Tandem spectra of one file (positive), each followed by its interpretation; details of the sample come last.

{"spectrum": "S1", "precursor": 480.2231, "charge_state": "1+", "mz_array": [209.0810, 177.0548, 149.0598, 181.0858, 480.2200, 210.0848, 93.0336, 121.0648, 153.0909, 106.0413, 162.0550, 120.0822, 86.0974, 125.0612, 136.0774, 178.0608, 209.0535], "intensity_array": [100, 36, 35, 30, 16, 16, 12, 12, 12, 8, 7, 6, 6, 5, 5, 4, 4], "ion": ["C11H13O4+", "C10H9O3+", "C9H9O2+", "C10H13O3+", "precursor", "", "C6H5O+", "C8H9O+", "C9H13O2+", "", "C9H8NO2+", "", "", "", "", "", ""]}
C24H34NO9+; most likely C24H30O9 as [M+NH4]+. No structure assigned. It comes off at 2.5 min.

{"spectrum": "S2", "precursor": 608.3888, "charge_state": "1+", "mz_array": [89.0598, 133.0860, 162.0551, 140.0683, 177.0547, 190.0499, 147.0461, 177.1124, 87.0450, 109.0296, 163.0611, 85.0293, 208.0636, 127.0402, 204.1037, 178.0596], "intensity_array": [100, 74, 73, 44, 35, 22, 18, 16, 14, 12, 9, 9, 9, 8, 6, 4], "ion": ["C4H9O2+", "C6H13O3+", "C9H8NO2+", "", "C10H9O3+", "C10H8NO3+", "", "C8H17O4+", "C4H7O2+", "C6H5O2+", "", "C4H5O2+", "", "", "", ""]}
Best ion formula, uncertain: C26H58NO14+. A better scan would help confirm this. It comes off at 2.5 min.

{"spectrum": "S3", "precursor": 490.2317, "charge_state": "1+", "mz_array": [490.2312, 314.1830, 199.0367, 344.1949, 117.0910, 310.2301, 86.0965, 315.1875, 329.1924, 162.0549, 169.0286, 309.2318, 177.0572, 85.0294, 147.0456, 311.2368, 118.0955, 200.0426, 176.1376, 127.0397, 131.0867, 120.0816, 89.0603, 145.0299], "intensity_array": [100, 11, 8, 4, 4, 3, 3, 2, 2, 2, 2, 2, 2, 1, 1, 1, 1, 1, 1, 1, 1, 1, 1, 1], "ion": ["precursor", "C16H25N3NaO2+", "C10H8NaO3+", "", "C6H13O2+", "", "C5H12N+", "", "", "C9H8NO2+", "", "", "C13H7N+•", "C4H5O2+", "", "", "", "", "", "C6H7O3+", "C10H11+", "C8H10N+", "", ""]}
Tentatively COc1cc(C=CC(=O)NCCCN(CCCCN)C(=O)C=Cc2ccc(O)cc2)ccc1O or a related isomer (C26H33N3O5, [M+Na]+). It comes off at 2.5 min.
Candidates for C26H33N3O5 [M+Na]+, with the chance of each: COc1cc(C=CC(=O)N(CCCCN)CCCNC(=O)C=Cc2ccc(O)cc2)ccc1O, p=0.08; COc1cc(C=CC(=O)N(CCCN)CCCCNC(=O)C=Cc2ccc(O)cc2)ccc1O, p=0.06; COc1cc(C=CC(=O)N(CCCCNCCCN)C(=O)C=Cc2ccc(O)cc2)ccc1O (in silico), p=0.05; COc1cc(C=CC(=O)NCCCCN(CCCN)C(=O)C=Cc2ccc(O)cc2)ccc1O, p=0.04; COc1cc(C=CC(=O)NCCCN(CCCCN)C(=O)C=Cc2ccc(O)cc2)ccc1O, p=0.04; not listed, p=0.73

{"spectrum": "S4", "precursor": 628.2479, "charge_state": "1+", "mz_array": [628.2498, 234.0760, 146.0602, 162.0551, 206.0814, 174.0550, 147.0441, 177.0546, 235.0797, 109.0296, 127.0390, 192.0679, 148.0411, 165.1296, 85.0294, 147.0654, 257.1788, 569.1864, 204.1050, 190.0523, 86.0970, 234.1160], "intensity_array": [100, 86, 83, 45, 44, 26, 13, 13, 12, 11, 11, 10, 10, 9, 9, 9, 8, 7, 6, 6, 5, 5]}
Small ions: 109.0296 C6H5O2+, 86.0970 C5H12N+, 85.0294 C4H5O2+. No formula scored well. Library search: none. It comes off at 2.5 min.

{"spectrum": "S5", "precursor": 875.4704, "charge_state": "1+", "mz_array": [438.2388, 204.1021, 292.2015, 147.0441, 439.2424, 275.1741, 293.2046, 221.1287, 274.1910, 205.1054, 203.1179, 421.2120, 218.1177], "intensity_array": [100, 70, 58, 47, 33, 16, 11, 10, 9, 8, 7, 5, 4], "ion": ["C25H32N3O4+", "C12H14NO2+", "C16H26N3O2+", "C9H7O2+", "", "", "", "C12H17N2O2+", "C16H24N3O+", "", "C12H15N2O+", "", "C13H16NO2+"]}
Best ion formula, uncertain: C50H63N6O8+. It comes off at 2.5 min.

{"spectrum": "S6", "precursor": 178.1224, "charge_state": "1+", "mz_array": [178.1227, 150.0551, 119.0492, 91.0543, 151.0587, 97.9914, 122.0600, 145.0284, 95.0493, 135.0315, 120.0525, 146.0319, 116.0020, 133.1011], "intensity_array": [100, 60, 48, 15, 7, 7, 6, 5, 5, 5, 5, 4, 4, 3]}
Composition C11H16NO+; not identified further. It comes off at 2.5 min.

{"spectrum": "S7", "precursor": 311.1431, "charge_state": "1+", "mz_array": [120.0809, 164.0741, 104.0529, 147.0475, 151.0389, 181.0831, 86.0966, 121.0844, 266.9151, 311.1468, 248.9041, 183.0652, 165.0793, 288.9327, 203.1206, 110.0723, 84.0451], "intensity_array": [100, 59, 19, 14, 12, 10, 9, 8, 7, 6, 6, 6, 6, 5, 5, 5, 4], "ion": ["C8H10N+", "C6H14NO2S+", "C4H10NS+", "C6H11O2S+", "C8H7O3+", "", "C5H12N+", "", "", "", "", "", "", "", "C9H19N2OS+", "", "C4H6NO+"]}
Likely COC(=O)C(CCSC)NC(=O)C(N)Cc1ccccc1 or a close isomer (C15H22N2O3S, [M+H]+). Class: Carboxylic acids and derivatives. It comes off at 2.5 min.
Candidates for C15H22N2O3S [M+H]+, with the chance of each: COC(=O)C(CCSC)NC(=O)C(N)Cc1ccccc1, p=0.71; not listed, p=0.29

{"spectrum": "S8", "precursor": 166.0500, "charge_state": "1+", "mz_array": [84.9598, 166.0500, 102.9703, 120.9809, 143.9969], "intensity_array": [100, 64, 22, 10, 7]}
Reads as calcium adduct ion (CaC2H12N3O3+). It comes off at 2.6 min.

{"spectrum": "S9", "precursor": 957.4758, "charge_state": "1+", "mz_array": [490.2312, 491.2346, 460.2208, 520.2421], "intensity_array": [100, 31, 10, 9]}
Tentatively COc1cc(C=CC(=O)NCCCCN(CCCN)C(=O)C=Cc2ccc(O)cc2)ccc1O or a related isomer (C26H33N3O5, [2M+Na]+). Class: Cinnamic acids and derivatives. This ion alone may not settle the call. It comes off at 2.6 min.

{"spectrum": "S10", "precursor": 352.1025, "charge_state": "1+", "mz_array": [162.0550, 120.0809, 188.0706, 190.0499, 205.0972, 208.0601, 147.0441, 163.0585, 121.0845], "intensity_array": [100, 41, 24, 22, 15, 11, 11, 11, 5], "ion": ["C9H8NO2+", "C8H10N+", "C11H10NO2+", "C10H8NO3+", "", "C10H10NO4+", "C9H7O2+", "", ""]}
Composition C16H18NO8+; not identified further. A better scan would help confirm this. It comes off at 2.6 min.

{"spectrum": "S11", "precursor": 194.1175, "charge_state": "1+", "mz_array": [194.1176, 135.0441, 178.0498, 150.0550, 113.9637, 177.0547, 145.0285, 131.9743, 161.0599, 136.0477, 133.0648, 105.0699, 107.0492, 140.0706, 162.0628, 149.9624, 166.0501], "intensity_array": [100, 54, 33, 22, 12, 11, 7, 6, 6, 5, 4, 4, 4, 3, 3, 2, 2], "ion": ["precursor", "C8H7O2+ (C3H9N lost)", "", "C8H8NO2+ (C3H8 lost)", "", "", "", "", "", "", "C9H9O+ (C2H7NO lost)", "C8H9+ (C3H7NO2 lost)", "C7H7O+ (C4H9NO lost)", "C7H10NO2+ (C4H6 lost)", "", "", ""]}
C11H16NO2+; most likely C11H15NO2 as [M+H]+. No structure assigned. It comes off at 2.6 min.

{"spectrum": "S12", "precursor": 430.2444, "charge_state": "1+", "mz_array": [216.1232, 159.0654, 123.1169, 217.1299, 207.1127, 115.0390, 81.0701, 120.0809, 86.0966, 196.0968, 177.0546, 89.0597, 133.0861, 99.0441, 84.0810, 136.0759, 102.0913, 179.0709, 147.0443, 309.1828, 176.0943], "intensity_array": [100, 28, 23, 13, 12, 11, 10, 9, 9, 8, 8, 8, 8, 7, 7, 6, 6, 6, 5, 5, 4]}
Small ions: 123.1169 C9H15+, 120.0809 C8H10N+, 115.0390 C5H7O3+, 89.0597 C4H9O2+, 86.0966 C5H12N+, 84.0810 C5H10N+, 81.0701 C6H9+. Candidate ion formulas, none certain: C21H36NO8+, score 0.42. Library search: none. It comes off at 2.6 min.

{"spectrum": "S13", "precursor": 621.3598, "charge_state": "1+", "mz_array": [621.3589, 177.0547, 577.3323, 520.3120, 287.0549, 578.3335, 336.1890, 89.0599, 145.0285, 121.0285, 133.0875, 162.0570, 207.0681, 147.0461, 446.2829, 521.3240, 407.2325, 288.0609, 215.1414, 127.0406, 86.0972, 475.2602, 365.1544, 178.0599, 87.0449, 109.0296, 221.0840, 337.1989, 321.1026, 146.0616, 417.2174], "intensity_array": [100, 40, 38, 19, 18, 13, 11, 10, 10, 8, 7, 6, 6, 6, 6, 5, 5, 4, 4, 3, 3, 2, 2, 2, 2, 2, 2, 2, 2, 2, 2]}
Small ions: 109.0296 C6H5O2+, 89.0599 C4H9O2+, 87.0449 C4H7O2+, 86.0972 C5H12N+. Commonly read as 89.0599 (polyethylene glycol unit), though other structures fit. No formula scored well. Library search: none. It comes off at 2.6 min.

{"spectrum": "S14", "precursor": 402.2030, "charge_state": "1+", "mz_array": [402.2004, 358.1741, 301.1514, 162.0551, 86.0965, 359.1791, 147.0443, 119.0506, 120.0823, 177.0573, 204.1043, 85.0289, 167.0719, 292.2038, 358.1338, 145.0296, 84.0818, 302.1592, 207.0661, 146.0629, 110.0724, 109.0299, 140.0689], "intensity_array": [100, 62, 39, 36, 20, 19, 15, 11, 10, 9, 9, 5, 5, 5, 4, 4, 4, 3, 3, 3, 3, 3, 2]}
Small ions: 86.0965 C5H12N+, 85.0289 C4H5O2+, 84.0818 C5H10N+. Commonly read as 86.0965 (leucine or isoleucine immonium), though other structures fit. No formula scored well. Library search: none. It comes off at 2.6 min.

{"spectrum": "S15", "precursor": 780.3383, "charge_state": "1+", "mz_array": [177.0547, 204.1020, 151.0392, 780.3344, 147.0441, 145.0286, 162.0552, 234.1127, 184.0733, 121.0285, 292.2010, 468.2470, 322.2126, 178.0580, 190.0501, 109.0297, 274.1954, 203.1210, 127.0406, 146.0614], "intensity_array": [100, 34, 29, 28, 28, 27, 22, 16, 12, 11, 11, 10, 9, 8, 8, 5, 5, 5, 5, 4], "ion": ["C10H9O3+", "C12H14NO2+", "C8H7O3+", "precursor", "C9H7O2+", "C9H5O2+", "C9H8NO2+", "C13H16NO3+", "C9H12O4+•", "C7H5O2+", "C16H26N3O2+", "", "C17H28N3O3+", "", "C10H8NO3+", "", "", "", "", ""]}
Best ion formula, uncertain: C40H50N3O13+. It comes off at 2.6 min.

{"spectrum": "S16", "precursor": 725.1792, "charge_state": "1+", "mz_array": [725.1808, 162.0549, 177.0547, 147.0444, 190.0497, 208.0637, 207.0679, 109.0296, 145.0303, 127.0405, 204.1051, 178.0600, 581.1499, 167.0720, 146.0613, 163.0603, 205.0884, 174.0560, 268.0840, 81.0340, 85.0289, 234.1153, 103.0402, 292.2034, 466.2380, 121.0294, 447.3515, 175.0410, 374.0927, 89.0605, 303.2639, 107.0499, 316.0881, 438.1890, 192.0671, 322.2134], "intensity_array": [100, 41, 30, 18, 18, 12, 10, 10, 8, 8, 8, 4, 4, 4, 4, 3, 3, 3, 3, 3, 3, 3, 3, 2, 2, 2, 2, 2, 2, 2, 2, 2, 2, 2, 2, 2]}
Small ions: 109.0296 C6H5O2+, 107.0499 C7H7O+, 89.0605 C4H9O2+, 85.0289 C4H5O2+, 81.0340 C5H5O+. No formula scored well. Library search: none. It comes off at 2.6 min.

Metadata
Source: Zea mays with Bacillus subtilis
Instrument: Q-Exactive
Study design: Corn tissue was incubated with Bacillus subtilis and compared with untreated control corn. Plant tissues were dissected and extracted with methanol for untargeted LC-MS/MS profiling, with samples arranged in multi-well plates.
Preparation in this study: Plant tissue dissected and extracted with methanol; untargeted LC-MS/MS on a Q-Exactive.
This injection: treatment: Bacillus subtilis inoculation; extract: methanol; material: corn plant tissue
Title: Corn-Bacillus Interaction V
Tags: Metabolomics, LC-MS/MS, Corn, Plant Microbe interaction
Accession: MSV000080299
